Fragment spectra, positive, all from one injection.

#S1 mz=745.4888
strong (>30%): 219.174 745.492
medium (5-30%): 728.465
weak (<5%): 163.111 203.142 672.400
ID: [M+NH4]+ of C44H61N3O6; best candidate, uncertain: CC(C)(C)c1cc(Cn2c(=O)n(Cc3cc(C(C)(C)C)c(O)c(C(C)(C)C)c3)c(=O)n(Cc3cc(C(C)(C)C)c(O)c(C(C)(C)C)c3)c2=O)ccc1O. Estimated probability 0.67. Retention 251 s.
Peak assignments: 163.111: C11H15O+ | 219.174: C15H23O+ | 728.465: C44H62N3O6+ (loss of NH3) | 745.492: precursor
Possible structures for C44H61N3O6 [M+NH4]+ (probability): CC(C)(C)c1cc(Cn2c(=O)n(Cc3cc(C(C)(C)C)c(O)c(C(C)(C)C)c3)c(=O)n(Cc3cc(C(C)(C)C)c(O)c(C(C)(C)C)c3)c2=O)ccc1O 67% | something else 33%

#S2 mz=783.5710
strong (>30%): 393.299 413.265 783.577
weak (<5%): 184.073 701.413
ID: C46H80NaO8+; most likely C46H80O8 as [M+Na]+. No structure assigned. Estimated probability 0.83. Retention 251 s.
Peak assignments: 393.299: C24H41O4+ | 413.265: C24H38NaO4+ | 783.577: precursor

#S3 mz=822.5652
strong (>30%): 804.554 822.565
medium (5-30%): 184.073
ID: Probably PC 38:6;O, C46H80NO9P, as [M+H]+. Estimated probability 0.82. Retention 259 s.
Peak assignments: 184.073: C5H15NO4P+ | 804.554: C46H79NO8P+ (loss of H2O) | 822.565: precursor

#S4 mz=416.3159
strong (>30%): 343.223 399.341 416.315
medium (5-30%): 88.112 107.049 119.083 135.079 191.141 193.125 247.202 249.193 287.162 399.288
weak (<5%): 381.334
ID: Ion formula probably C26H42NO3+. This spectrum alone may not be enough to confirm it. Retention 260 s.

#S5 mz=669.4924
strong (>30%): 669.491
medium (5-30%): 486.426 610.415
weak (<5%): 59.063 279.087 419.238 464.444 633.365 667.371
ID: Ion formula probably C35H71N2NaO6P+. A better scan would help confirm this. Retention 261 s.

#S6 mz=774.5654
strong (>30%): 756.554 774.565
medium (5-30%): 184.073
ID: Tentatively the lipid PC 34:2;O (C42H80NO9P, [M+H]+). A better scan would help confirm this. Estimated probability 0.70. Retention 262 s.
Peak assignments: 184.073: C5H15NO4P+ | 756.554: C42H79NO8P+ (loss of H2O) | 774.565: precursor

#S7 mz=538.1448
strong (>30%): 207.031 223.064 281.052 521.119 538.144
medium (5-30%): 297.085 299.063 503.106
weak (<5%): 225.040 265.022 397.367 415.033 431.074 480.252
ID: Neutral losses: NH3 to 521.119, H2O + NH3 to 503.106. Formula: undetermined. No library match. Retention 262 s.

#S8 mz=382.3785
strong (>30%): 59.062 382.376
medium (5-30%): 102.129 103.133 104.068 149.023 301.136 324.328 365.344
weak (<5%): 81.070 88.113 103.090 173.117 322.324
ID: By mass alone: 173.117 C9H17O3+, 81.070 C6H9+. Formula: undetermined. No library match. Retention 265 s.

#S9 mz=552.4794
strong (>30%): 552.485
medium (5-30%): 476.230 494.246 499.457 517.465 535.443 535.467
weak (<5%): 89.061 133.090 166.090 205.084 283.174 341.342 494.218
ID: Ion formula probably C30H66NO7+. Retention 266 s.

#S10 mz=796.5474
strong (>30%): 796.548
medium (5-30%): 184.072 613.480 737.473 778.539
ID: Ion formula probably C44H79NO9P+. Estimated probability 0.58. Retention 267 s.
Peak assignments: 184.072: C9H12O4+• | 737.473: C41H70O9P+ (loss of C3H9N) | 778.539: C44H77NO8P+ (loss of H2O) | 796.548: precursor

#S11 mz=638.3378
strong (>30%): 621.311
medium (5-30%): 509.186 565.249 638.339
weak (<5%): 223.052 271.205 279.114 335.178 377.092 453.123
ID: Ion formula probably C33H54NO7P2+. Estimated probability 0.59. Retention 273 s.
Peak assignments: 453.123: C21H27O7P2+ | 509.186: C25H35O7P2+ | 565.249: C29H43O7P2+ (loss of C4H11N) | 621.311: C33H51O7P2+ (loss of NH3) | 638.339: precursor
Possible structures for C33H50O7P2 [M+NH4]+ (probability): CC(C)(C)c1ccc(OP2OCC3(CO2)COP(=O)(Oc2ccc(C(C)(C)C)cc2C(C)(C)C)OC3)c(C(C)(C)C)c1 39% | something else 61%

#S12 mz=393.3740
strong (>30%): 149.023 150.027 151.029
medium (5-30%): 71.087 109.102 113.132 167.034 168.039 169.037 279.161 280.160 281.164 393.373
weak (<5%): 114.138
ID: By mass alone: 168.039 C6H6N3O3+, 113.132 C8H17+. Formula: undetermined. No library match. Retention 275 s.

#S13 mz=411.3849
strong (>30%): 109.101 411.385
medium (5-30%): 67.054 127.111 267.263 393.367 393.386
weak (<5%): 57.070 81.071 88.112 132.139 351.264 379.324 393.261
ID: Ion formula probably C26H51O3+. A better scan would help confirm this. Estimated probability 0.87. Retention 275 s.
Peak assignments: 57.070: C4H9+ | 67.054: C5H7+ | 109.101: C8H13+ | 127.111: C8H15O+ | 411.385: precursor

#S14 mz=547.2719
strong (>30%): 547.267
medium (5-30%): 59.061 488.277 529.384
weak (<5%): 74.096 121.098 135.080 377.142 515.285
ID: By mass alone: 135.080 C9H11O+, 74.096 C4H12N+. Formula: undetermined. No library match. Retention 276 s.

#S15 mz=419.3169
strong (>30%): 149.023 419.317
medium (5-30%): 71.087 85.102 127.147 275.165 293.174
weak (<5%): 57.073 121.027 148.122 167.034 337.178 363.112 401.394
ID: [M+H]+ of C26H42O4; probably Diisononyl phthalate, CC(C)CCCCCCOC(=O)c1ccccc1C(=O)OCCCCCCC(C)C or a near isomer. Estimated probability 0.76. Retention 277 s.
Peak assignments: 127.147: C9H19+ | 149.023: C8H5O3+ | 167.034: C8H7O4+ | 275.165: C17H23O3+ | 293.174: C17H25O4+ | 419.317: precursor
Possible structures for C26H42O4 [M+H]+ (probability): Diisononyl phthalate, CC(C)CCCCCCOC(=O)c1ccccc1C(=O)OCCCCCCC(C)C 76% | Bis(3,5,5-trimethylhexyl) phthalate, CC(CCOC(=O)c1ccccc1C(=O)OCCC(C)CC(C)(C)C)CC(C)(C)C 8% | something else 16%

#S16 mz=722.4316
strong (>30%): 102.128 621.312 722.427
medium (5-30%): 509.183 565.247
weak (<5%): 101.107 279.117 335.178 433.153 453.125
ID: Candidate ion formulas, none certain: C35H64NO14+, score 0.51. If C35H64NO14+: fragments: 621.312 C29H49O14+, 565.247 C25H41O14+, 509.183 C21H33O14+. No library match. Retention 279 s.

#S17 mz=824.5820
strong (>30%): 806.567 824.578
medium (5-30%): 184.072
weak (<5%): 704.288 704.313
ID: Ion formula probably C46H83NO9P+. Estimated probability 0.59. Retention 279 s.
Peak assignments: 184.072: C5H15NO4P+ | 806.567: C46H81NO8P+ (loss of H2O) | 824.578: precursor

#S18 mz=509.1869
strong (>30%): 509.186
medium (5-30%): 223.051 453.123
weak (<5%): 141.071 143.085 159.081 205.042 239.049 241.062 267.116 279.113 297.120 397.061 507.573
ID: Reads as metal adduct ion. Estimated probability 0.66. Retention 280 s.

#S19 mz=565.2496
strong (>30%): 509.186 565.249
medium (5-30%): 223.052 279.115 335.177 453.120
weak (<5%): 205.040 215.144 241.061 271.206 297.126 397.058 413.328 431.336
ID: Ion formula probably C29H43O7P2+. Estimated probability 0.58. Retention 280 s.
Peak assignments: 215.144: C15H19O+ | 223.052: C11H12O3P+ | 271.206: C19H27O+ | 279.115: C15H20O3P+ | 335.177: C19H28O3P+ | 397.058: C17H19O7P2+ | 453.120: C21H27O7P2+ | 509.186: C25H35O7P2+ (loss of C4H8) | 565.249: precursor

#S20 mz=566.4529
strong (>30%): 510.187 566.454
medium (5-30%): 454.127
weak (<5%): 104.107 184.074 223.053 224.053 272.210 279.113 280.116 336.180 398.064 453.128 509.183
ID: Ion formula probably C30H65NO6P+. Retention 280 s.

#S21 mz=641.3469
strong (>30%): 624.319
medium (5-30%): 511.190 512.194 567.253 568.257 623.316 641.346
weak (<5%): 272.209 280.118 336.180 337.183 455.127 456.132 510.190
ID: Neutral losses: NH3 to 624.319. Candidate ion formulas, none certain: C28H53N2O14+, score 0.15. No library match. Retention 283 s.

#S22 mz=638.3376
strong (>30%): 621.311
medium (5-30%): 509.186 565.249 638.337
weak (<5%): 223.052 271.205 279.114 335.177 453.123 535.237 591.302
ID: Ion formula probably C33H54NO7P2+. Estimated probability 0.59. Retention 294 s.
Peak assignments: 509.186: C25H35O7P2+ | 565.249: C29H43O7P2+ (loss of C4H11N) | 621.311: C33H51O7P2+ (loss of NH3) | 638.337: precursor
Possible structures for C33H50O7P2 [M+NH4]+ (probability): CC(C)(C)c1ccc(OP2OCC3(CO2)COP(=O)(Oc2ccc(C(C)(C)C)cc2C(C)(C)C)OC3)c(C(C)(C)C)c1 39% | something else 61%

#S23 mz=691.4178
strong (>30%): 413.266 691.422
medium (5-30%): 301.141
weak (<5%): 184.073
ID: Ion formula probably C40H60NaO8+. Estimated probability 0.86. Retention 297 s.
Peak assignments: 301.141: C16H22NaO4+ | 691.422: precursor

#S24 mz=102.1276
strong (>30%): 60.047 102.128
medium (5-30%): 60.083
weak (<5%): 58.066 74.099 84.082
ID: Ion formula probably C6H16N+. Retention 298 s.

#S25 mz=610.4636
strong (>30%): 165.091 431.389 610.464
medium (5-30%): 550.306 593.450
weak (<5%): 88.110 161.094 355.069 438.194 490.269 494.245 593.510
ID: Candidate ion formulas, none certain: C42H60NO2+, score 0.24. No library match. Retention 299 s.

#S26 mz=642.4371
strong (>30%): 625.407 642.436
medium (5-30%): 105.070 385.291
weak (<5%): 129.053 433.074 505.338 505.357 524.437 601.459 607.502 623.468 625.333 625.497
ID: Ion formula probably C38H60NO7+. Estimated probability 0.51. Retention 299 s.
Peak assignments: 105.070: C8H9+ | 625.407: C38H57O7+ (loss of NH3) | 642.436: precursor
Possible structures for C38H56O7 [M+NH4]+ (probability): CCCCCCCCCCCCCCCC(=O)OCC(O)C1OC(c2ccc(C)cc2)OC2COC(c3ccc(C)cc3)OC21 (in silico) 10% | something else 90%

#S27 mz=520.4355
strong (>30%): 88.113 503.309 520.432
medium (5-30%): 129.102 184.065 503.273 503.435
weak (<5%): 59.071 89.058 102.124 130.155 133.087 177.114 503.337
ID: By mass alone: 129.102 C6H13N2O+, 88.113 C5H14N+. Formula: undetermined. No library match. Retention 301 s.

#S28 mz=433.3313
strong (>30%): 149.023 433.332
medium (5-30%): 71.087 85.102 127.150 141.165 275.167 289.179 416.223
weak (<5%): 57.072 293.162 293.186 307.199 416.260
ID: C27H45O4+; most likely C27H44O4 as [M+H]+. No structure assigned. A better scan would help confirm this. Estimated probability 0.92. Retention 303 s.
Peak assignments: 85.102: C6H13+ | 149.023: C8H5O3+ | 289.179: C18H25O3+ | 433.332: precursor
Possible structures for C27H44O4 [M+H]+ (probability): 2-O-decyl 1-O-nonyl benzene-1,2-dicarboxylate, CCCCCCCCCCOC(=O)c1ccccc1C(=O)OCCCCCCCCC 13% | something else 87%

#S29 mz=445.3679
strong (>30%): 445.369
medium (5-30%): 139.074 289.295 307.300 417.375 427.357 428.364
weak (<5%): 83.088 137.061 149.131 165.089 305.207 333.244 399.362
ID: Ion formula C29H49O3+; adduct and structure open. A better scan would help confirm this. Retention 303 s.

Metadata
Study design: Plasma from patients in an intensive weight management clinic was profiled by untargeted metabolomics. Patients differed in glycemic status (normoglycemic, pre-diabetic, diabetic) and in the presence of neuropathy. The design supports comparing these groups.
This injection: method: reversed-phase LC-MS QTOF positive mode; run type: pooled QC
Title: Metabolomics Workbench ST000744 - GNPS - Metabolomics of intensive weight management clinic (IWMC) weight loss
